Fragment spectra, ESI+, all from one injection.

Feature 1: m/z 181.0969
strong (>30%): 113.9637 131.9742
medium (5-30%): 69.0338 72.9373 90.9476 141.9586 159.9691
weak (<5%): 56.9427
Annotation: The ion is C9H13N2O2+. This scan alone may not settle the call. Much of the strong signal is not assigned to this ion. Elutes at 37 s.

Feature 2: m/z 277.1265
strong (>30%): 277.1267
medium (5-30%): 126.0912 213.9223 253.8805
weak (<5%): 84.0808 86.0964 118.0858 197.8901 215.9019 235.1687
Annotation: The ion is C11H18N4NaO3+. This ion alone may not settle the call. Elutes at 31 s.

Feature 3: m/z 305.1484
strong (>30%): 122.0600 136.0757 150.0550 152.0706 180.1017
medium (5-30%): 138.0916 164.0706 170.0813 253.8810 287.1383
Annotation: Precursor loses H2O to 287.1383. Candidate ion formulas, none certain: C16H21N2O4+, score 0.78. The first would be C16H20N2O4 as [M+H]+. If C16H21N2O4+: main product ions: 287.1383 C16H19N2O3+, 180.1017 C10H14NO2+, 170.0813 C8H12NO3+, 164.0706 C9H10NO2+, 152.0706 C8H10NO2+, 150.0550 C8H8NO2+, 138.0916 C8H12NO+, 136.0757 C8H10NO+, 122.0600 C7H8NO+. Elutes at 132 s.

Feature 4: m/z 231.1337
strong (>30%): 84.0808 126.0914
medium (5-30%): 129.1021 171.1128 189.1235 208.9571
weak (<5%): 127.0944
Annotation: [M+H]+ of C10H18N2O4, probably N,N'-Diacetyl-lysine, CC(=O)NCCCCC(NC(C)=O)C(=O)O. Likely class: Carboxylic acids and derivatives. Elutes at 31 s.
Assigned peaks: 84.0808 = C5H10N+; 126.0914 = C7H12NO+; 129.1021 = C6H13N2O+; 171.1128 = C8H15N2O2+; 189.1235 = C8H17N2O3+
Structure candidates for C10H18N2O4 [M+H]+, most likely first: N,N'-Diacetyl-lysine, CC(=O)NCCCCC(NC(C)=O)C(=O)O 76%; something else 24%

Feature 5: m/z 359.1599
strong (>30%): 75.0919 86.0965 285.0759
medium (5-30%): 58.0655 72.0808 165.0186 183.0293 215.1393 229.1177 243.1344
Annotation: Candidate ion formulas, none certain: C19H23N2O5+, score 0.89. The first would be C19H22N2O5 as [M+H]+. If C19H23N2O5+: assigned ions: 285.0759 C16H13O5+, 243.1344 C11H19N2O4+, 229.1177 C10H17N2O4+, 183.0293 C8H7O5+, 165.0186 C8H5O4+, 86.0965 C5H12N+, 75.0919 C3H11N2+, 72.0808 C4H10N+, 58.0655 C3H8N+. Elutes at 141 s.

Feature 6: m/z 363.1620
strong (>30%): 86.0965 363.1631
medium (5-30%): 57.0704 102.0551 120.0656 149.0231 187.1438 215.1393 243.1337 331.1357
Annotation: Precursor loses CH4O to 331.1357. Low-mass fragments fit 120.0656 C4H10NO3+, 102.0551 C4H8NO2+, 86.0965 C5H12N+, 57.0704 C4H9+. Possible markers: 86.0965 (leucine or isoleucine immonium). Elutes at 32 s.

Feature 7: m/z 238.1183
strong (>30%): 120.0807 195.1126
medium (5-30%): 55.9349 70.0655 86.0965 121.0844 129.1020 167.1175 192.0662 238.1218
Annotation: Tentative composition C11H16N3O3+. This scan alone may not settle the call. Elutes at 32 s.
Assigned peaks: 70.0655 = C4H8N+; 86.0965 = C5H12N+; 120.0807 = C8H10N+; 129.1020 = C6H13N2O+; 167.1175 = C9H15N2O+; 192.0662 = C10H10NO3+; 195.1126 = C10H15N2O2+

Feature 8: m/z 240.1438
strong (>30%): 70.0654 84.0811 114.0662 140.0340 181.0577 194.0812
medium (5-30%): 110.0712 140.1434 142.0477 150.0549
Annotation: Low-mass fragments fit 114.0662 C4H8N3O+, 110.0712 C5H8N3+, 84.0811 C5H10N+, 70.0654 C4H8N+. Possible markers: 110.0712 (histidine immonium), 84.0811 (lysine or pipecolate immonium), 70.0654 (proline immonium). Elutes at 21 s.

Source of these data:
Organism: Mus musculus
Mass spectrometer: Q Exactive
Preparation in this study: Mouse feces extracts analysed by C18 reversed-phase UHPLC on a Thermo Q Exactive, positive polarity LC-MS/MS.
Material: feces
Genotype: Fpr1 knockout
Medium: high-fat diet
Title: SEED - Fpr1
Keywords: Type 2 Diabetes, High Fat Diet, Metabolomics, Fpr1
